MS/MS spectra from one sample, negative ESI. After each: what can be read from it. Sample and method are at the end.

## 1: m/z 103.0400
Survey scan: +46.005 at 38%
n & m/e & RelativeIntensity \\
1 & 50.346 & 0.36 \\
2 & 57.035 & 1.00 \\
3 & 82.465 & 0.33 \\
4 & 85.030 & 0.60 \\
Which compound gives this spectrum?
Composition C4H7O3-; not identified further. Confidence 1.00. Observed at 197 s. Energy setting: 40.
Fragment ions: 85.030: C4H5O2- (H2O lost) | 57.035: C3H5O- (CH2O2 lost)

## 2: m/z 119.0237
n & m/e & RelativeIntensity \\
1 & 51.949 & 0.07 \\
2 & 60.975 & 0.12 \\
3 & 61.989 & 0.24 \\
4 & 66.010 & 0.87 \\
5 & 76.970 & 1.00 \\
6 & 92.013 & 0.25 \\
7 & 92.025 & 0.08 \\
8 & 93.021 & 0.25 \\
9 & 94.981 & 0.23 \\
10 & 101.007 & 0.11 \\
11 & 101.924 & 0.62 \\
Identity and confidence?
Not annotated. The spectrum may be mixed. Observed at 198 s. Energy setting: 40.

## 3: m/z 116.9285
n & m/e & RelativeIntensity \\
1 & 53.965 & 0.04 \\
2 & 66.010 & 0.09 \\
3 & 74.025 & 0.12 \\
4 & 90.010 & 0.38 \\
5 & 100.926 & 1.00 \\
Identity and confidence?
Reads as inorganic or metal-containing ion. A better scan would help confirm this. Confidence 0.78. Observed at 199 s. Energy setting: 40.

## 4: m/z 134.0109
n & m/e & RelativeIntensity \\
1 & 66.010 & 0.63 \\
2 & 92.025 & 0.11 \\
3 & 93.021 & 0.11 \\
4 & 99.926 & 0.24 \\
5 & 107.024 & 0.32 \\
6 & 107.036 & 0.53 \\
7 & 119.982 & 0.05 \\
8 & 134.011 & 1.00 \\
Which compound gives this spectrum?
Unknown. The spectrum may be mixed. Observed at 200 s. Energy setting: 40.

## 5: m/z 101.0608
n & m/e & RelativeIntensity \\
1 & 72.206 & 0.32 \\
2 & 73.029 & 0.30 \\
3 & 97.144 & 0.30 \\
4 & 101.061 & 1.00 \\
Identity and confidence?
Composition C5H9O2-; not identified further. A better scan would help confirm this. The spectrum may be mixed. Observed at 203 s. Energy setting: 50.

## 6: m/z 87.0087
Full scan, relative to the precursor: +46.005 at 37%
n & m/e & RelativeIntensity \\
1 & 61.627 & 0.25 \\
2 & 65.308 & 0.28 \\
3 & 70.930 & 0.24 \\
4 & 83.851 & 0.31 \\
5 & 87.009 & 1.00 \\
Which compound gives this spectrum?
Composition C3H3O3-; not identified further. Another ion of the same compound would help confirm this. Much of the strong signal is not assigned to this ion. Observed at 205 s. Energy setting: 20.

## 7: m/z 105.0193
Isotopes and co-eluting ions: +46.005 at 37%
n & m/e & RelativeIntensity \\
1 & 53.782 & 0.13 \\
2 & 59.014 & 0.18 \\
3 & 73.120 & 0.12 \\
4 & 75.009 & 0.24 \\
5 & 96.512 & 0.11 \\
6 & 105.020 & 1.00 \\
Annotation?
Composition C3H5O4-; not identified further. Likely class: Organooxygen compounds. Confidence 0.99. Observed at 205 s. Energy setting: 30.
Fragment ions: 105.020: precursor | 75.009: C2H3O3- (CH2O lost) | 59.014: C2H3O2- (CH2O2 lost)

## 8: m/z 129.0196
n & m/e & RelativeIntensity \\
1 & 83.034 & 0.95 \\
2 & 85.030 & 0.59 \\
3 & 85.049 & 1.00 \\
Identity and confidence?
Composition C5H5O4-; not identified further. The spectrum may be mixed. Observed at 206 s. Energy setting: 50.

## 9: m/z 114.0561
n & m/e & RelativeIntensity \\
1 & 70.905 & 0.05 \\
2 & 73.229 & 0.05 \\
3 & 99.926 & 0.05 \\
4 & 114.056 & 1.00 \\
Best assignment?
Composition C5H8NO2-; not identified further. A better scan would help confirm this. Observed at 206 s. Energy setting: 40.

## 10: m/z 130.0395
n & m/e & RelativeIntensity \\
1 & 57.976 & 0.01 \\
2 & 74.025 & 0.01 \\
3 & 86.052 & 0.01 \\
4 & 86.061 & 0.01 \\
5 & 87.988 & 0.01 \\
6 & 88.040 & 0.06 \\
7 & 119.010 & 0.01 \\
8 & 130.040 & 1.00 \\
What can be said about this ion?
Low-mass fragments fit 88.040 C3H6NO2-, 74.025 C2H4NO2-. The spectrum may be mixed. Observed at 208 s. Energy setting: 40.

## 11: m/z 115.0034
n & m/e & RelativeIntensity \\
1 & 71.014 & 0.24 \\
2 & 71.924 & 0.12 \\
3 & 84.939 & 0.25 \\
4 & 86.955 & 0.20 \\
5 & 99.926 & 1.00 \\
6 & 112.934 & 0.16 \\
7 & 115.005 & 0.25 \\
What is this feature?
Likely formula C4H4O4 ([M-H]-, ion C4H3O4-). The spectrum may be mixed. Observed at 208 s. Energy setting: 10.

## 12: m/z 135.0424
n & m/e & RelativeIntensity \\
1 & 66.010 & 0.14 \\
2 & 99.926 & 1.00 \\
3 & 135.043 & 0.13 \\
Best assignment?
Composition C4H3N6-; not identified further. A better scan would help confirm this. The spectrum may be mixed. Observed at 209 s. Energy setting: 40.

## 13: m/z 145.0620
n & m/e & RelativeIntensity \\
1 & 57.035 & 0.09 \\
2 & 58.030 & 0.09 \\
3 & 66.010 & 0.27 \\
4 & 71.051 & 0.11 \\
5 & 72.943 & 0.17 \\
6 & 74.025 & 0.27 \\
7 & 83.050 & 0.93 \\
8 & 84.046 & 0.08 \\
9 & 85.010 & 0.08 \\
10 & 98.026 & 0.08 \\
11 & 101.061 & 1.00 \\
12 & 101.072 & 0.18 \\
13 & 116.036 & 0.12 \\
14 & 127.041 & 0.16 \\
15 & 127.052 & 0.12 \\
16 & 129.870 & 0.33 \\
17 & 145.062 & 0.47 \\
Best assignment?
Likely formula C5H10N2O3 ([M-H]-, ion C5H9N2O3-). The spectrum may be mixed. Observed at 211 s. Energy setting: 30.

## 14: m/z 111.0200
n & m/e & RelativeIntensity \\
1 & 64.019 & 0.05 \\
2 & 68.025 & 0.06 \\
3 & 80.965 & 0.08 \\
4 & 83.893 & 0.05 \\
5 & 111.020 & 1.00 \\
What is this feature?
Likely formula C4H4N2O2 ([M-H]-, ion C4H3N2O2-). The spectrum may be mixed. Observed at 212 s. Energy setting: 30.

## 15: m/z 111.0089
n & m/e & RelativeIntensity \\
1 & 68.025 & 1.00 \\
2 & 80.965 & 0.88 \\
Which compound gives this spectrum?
Composition C5H3O3-; not identified further. A better scan would help confirm this. Observed at 212 s. Energy setting: 30.

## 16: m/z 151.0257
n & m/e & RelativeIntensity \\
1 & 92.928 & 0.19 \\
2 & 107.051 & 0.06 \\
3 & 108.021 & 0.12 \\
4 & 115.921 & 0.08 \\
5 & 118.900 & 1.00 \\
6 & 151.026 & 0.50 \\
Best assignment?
Composition C5H3N4O2-; not identified further. Much of the strong signal is not assigned to this ion. Observed at 213 s. Energy setting: 30.

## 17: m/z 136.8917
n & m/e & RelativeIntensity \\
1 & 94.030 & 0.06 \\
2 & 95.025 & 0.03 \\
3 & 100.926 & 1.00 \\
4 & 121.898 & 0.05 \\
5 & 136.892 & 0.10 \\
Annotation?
Reads as inorganic or metal-containing ion. Confidence 0.65. Observed at 214 s. Energy setting: 40.

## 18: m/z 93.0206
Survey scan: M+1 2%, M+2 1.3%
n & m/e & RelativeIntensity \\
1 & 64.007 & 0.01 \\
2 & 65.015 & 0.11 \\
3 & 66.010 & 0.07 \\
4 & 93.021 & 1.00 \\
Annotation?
Likely formula C3H2N4 ([M-H]-, ion C3HN4-). Observed at 214 s. Energy setting: 40.

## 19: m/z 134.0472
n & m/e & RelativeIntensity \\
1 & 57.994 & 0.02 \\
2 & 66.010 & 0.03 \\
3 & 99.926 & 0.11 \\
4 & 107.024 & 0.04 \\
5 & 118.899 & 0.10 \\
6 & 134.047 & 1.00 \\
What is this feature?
Composition C5H4N5-; not identified further. The spectrum may be mixed. Observed at 215 s. Energy setting: 10.

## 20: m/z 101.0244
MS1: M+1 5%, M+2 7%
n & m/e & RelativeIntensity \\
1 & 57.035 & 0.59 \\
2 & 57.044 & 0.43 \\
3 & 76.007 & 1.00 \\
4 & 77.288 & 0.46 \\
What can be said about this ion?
Composition C4H5O3-; not identified further. Much of the strong signal is not assigned to this ion. Observed at 216 s. Energy setting: 40.

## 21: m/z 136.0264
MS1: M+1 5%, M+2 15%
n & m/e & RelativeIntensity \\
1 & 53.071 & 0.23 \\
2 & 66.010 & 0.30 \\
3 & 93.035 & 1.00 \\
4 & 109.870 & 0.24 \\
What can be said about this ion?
Best ion formula, uncertain: C4H2N5O-. Much of the strong signal is not assigned to this ion. Observed at 218 s. Energy setting: 20.

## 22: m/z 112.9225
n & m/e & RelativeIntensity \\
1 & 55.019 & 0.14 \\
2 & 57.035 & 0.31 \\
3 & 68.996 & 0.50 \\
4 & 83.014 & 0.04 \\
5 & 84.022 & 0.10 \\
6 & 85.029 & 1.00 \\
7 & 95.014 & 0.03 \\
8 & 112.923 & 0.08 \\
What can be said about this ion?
Unknown. The spectrum may be mixed. Observed at 221 s. Energy setting: 40.

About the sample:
MS platform: Thermo Orbitrap Exploris 120
Run type: pooled QC
This injection: chromatography: HILIC; Atlantis Premier BEH Z-HILIC Column (2.1 × 100 mm, 1.7 μm); material: Colon
Title: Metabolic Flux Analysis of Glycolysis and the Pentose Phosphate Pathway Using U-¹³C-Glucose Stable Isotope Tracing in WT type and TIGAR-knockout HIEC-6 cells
